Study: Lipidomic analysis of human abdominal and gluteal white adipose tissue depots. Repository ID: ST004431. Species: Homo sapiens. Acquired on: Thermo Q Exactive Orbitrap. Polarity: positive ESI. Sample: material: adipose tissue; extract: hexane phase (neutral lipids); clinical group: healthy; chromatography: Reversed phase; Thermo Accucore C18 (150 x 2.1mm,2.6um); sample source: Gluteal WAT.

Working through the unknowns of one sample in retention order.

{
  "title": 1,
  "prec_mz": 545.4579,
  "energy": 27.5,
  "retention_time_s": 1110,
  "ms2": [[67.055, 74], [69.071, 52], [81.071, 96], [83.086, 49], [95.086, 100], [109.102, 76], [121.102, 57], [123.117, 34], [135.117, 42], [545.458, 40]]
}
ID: Best ion formula, uncertain: C35H61O4+. (p = 0.70).
Peak formulas, by exact mass: 67.055 C5H7+; 69.071 C5H9+; 81.071 C6H9+; 83.086 C6H11+; 95.086 C7H11+; 109.102 C8H13+; 545.458 C35H61O4+ (precursor)

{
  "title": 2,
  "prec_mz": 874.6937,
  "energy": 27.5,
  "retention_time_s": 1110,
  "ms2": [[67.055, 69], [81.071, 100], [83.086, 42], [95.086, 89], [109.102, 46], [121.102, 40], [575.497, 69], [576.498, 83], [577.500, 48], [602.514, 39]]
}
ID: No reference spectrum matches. Formula: undetermined. By mass alone: 109.102 C8H13+, 95.086 C7H11+, 83.086 C6H11+, 81.071 C6H9+, 67.055 C5H7+. The spectrum may be mixed.

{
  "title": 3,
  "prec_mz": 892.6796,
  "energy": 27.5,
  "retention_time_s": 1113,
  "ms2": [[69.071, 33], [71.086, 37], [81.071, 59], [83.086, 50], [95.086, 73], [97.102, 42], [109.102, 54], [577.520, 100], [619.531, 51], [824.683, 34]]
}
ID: Best ion formula, uncertain: C54H95KNO6+. Another ion of the same compound would help confirm this. (p = 0.90) The spectrum may be mixed.
Peak formulas, by exact mass: 69.071 C5H9+; 71.086 C5H11+; 81.071 C6H9+; 83.086 C6H11+; 95.086 C7H11+; 97.102 C7H13+; 109.102 C8H13+; 577.520 C37H69O4+; 619.531 C39H71O5+; 824.683 C52H90NO6+ (C2H5K lost)

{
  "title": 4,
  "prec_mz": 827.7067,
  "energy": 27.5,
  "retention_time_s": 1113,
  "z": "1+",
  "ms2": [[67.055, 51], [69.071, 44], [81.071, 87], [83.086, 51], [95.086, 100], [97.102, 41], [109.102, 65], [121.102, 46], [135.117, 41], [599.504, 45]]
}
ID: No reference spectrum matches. Formula: undetermined. By mass alone: 109.102 C8H13+, 97.102 C7H13+, 95.086 C7H11+, 83.086 C6H11+, 81.071 C6H9+, 69.071 C5H9+, 67.055 C5H7+.

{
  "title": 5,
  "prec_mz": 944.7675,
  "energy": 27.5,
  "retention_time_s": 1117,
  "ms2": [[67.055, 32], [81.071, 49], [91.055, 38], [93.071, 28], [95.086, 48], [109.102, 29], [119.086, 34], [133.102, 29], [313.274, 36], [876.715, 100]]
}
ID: Best ion formula, uncertain: C61H102NO6+. Likely class: Glycerolipids. This scan alone may not settle the call. (p = 0.89).
Peak formulas, by exact mass: 67.055 C5H7+; 81.071 C6H9+; 91.055 C7H7+; 93.071 C7H9+; 95.086 C7H11+; 109.102 C8H13+; 119.086 C9H11+; 133.102 C10H13+; 313.274 C19H37O3+; 876.715 C56H94NO6+ (C5H8 lost)

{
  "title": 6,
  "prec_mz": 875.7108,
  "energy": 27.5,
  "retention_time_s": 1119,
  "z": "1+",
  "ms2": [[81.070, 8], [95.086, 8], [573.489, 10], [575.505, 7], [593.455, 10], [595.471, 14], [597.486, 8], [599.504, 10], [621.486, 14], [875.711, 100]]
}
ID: Best ion formula, uncertain: C55H96NaO6+.
Peak formulas, by exact mass: 81.070 C6H9+; 95.086 C7H11+; 593.455 C37H62NaO4+; 595.471 C37H64NaO4+; 597.486 C37H66NaO4+; 621.486 C39H66NaO4+; 875.711 C55H96NaO6+ (precursor)

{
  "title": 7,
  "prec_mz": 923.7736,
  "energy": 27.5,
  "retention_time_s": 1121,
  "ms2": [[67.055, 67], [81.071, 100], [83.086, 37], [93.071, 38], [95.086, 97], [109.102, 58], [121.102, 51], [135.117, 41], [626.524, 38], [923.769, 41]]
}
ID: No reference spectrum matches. Formula: undetermined. By mass alone: 109.102 C8H13+, 95.086 C7H11+, 93.071 C7H9+, 83.086 C6H11+, 81.071 C6H9+, 67.055 C5H7+.

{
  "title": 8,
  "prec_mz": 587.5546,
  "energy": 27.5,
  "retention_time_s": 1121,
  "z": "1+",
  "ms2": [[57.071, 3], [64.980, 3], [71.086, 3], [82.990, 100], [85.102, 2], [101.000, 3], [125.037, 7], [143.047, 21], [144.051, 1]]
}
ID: C36H76O3P+; most likely C36H75O3P as [M+H]+. No structure assigned. (p = 0.74).
Possible structures for C36H75O3P [M+H]+ (probability): 0.48 tridodecyl phosphite, CCCCCCCCCCCCOP(OCCCCCCCCCCCC)OCCCCCCCCCCCC; 0.03 tris(10-methylundecyl) phosphite, CC(C)CCCCCCCCCOP(OCCCCCCCCCC(C)C)OCCCCCCCCCC(C)C; 0.49 not listed
Peak formulas, by exact mass: 82.990 H4O3P+; 125.037 C3H10O3P+

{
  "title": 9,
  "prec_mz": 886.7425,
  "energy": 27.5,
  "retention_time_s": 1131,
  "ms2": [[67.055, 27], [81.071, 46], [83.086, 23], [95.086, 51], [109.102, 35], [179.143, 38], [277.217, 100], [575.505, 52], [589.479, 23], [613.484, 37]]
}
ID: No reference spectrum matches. Formula: undetermined. By mass alone: 109.102 C8H13+, 95.086 C7H11+, 83.086 C6H11+, 81.071 C6H9+, 67.055 C5H7+.

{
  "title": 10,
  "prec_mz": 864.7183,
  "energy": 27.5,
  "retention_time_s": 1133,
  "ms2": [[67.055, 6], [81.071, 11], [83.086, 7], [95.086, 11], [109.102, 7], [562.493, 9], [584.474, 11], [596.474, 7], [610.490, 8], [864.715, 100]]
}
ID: Best ion formula, uncertain: C54H96NaO6+.

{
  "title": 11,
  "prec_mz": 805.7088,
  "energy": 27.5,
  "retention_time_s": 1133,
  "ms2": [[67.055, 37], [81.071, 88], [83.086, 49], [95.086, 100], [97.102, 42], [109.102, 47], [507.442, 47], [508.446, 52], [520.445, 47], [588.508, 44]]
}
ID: Best ion formula, uncertain: C50H94NO6+.

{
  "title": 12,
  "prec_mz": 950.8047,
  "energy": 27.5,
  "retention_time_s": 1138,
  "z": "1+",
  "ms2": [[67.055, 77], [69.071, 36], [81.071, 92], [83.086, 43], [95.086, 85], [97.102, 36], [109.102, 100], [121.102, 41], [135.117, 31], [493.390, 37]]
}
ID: Best ion formula, uncertain: C57H108NO9+.
Peak formulas, by exact mass: 67.055 C5H7+; 69.071 C5H9+; 81.071 C6H9+; 83.086 C6H11+; 95.086 C7H11+; 97.102 C7H13+; 109.102 C8H13+; 493.390 C30H53O5+

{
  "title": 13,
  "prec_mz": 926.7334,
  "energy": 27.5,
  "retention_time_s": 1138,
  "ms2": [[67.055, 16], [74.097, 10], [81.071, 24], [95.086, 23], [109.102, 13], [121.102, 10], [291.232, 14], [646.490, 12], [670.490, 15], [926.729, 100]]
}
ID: Best ion formula, uncertain: C59H98NaO6+.

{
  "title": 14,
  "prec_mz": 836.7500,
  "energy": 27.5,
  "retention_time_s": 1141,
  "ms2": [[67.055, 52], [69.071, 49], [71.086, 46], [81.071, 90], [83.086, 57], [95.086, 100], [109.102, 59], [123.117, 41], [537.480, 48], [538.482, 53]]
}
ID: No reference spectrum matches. Formula: undetermined. By mass alone: 109.102 C8H13+, 95.086 C7H11+, 83.086 C6H11+, 81.071 C6H9+, 71.086 C5H11+, 69.071 C5H9+, 67.055 C5H7+.

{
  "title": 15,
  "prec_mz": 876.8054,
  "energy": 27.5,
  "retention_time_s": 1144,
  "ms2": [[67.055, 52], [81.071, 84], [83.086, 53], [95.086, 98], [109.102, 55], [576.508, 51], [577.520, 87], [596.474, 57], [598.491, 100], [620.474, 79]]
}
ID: Best ion formula, uncertain: C55H106NO6+. (p = 0.55) The spectrum may be mixed.
Peak formulas, by exact mass: 67.055 C5H7+; 81.071 C6H9+; 83.086 C6H11+; 95.086 C7H11+; 109.102 C8H13+; 577.520 C37H69O4+
